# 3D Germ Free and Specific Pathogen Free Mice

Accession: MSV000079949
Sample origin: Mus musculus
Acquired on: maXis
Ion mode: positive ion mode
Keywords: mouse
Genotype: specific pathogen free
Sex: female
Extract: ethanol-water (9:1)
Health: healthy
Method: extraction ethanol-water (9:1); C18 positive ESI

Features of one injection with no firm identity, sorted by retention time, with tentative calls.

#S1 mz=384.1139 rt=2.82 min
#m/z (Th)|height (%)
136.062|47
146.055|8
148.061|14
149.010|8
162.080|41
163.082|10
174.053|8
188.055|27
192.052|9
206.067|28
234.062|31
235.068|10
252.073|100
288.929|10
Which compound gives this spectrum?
[M+H]+ of C14H17N5O8, probably S-N6-succinyladenosine, O=C(O)CC(Nc1ncnc2c1ncn2C1OC(CO)C(O)C1O)C(=O)O. Class: Purine nucleosides.
Candidates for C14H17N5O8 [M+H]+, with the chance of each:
- S-N6-succinyladenosine, O=C(O)CC(Nc1ncnc2c1ncn2C1OC(CO)C(O)C1O)C(=O)O 0.83
- O=C(CC(O)C(=O)O)Nc1ncnc2c1ncn2C1OC(CO)C(O)C1O (in silico) 0.03
- not listed 0.14
Peaks:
- 252.073: C9H10N5O4+ from *n1cnc2c(NC(CC(=O)O)C(=O)O)ncnc21
- 192.052: C7H6N5O2+
- 188.055: C7H10NO5+
- 136.062: C5H6N5+ protonated adenine

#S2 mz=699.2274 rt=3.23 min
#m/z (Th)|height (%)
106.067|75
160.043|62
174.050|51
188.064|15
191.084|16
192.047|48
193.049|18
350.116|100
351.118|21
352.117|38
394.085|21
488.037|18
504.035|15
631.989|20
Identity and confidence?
Best ion formula, uncertain: C32H39N6O8S2+.
Peaks:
- 488.037: C21H16N2O8S2+•
- 192.047: C10H10NOS+
- 174.050: C5H8N3O4+
- 160.043: C6H10NO2S+

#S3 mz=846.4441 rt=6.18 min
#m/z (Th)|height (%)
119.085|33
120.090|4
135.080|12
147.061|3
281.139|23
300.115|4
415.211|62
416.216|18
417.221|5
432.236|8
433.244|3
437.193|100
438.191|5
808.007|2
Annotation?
Best ion formula, uncertain: C48H64NO12+. Another ion of the same compound would help confirm this.
Peaks:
- 438.191: C25H28NO6+
- 437.193: C33H25O+
- 415.211: C24H31O6+
- 281.139: C15H21O5+
- 135.080: C9H11O+
- 119.085: C9H11+
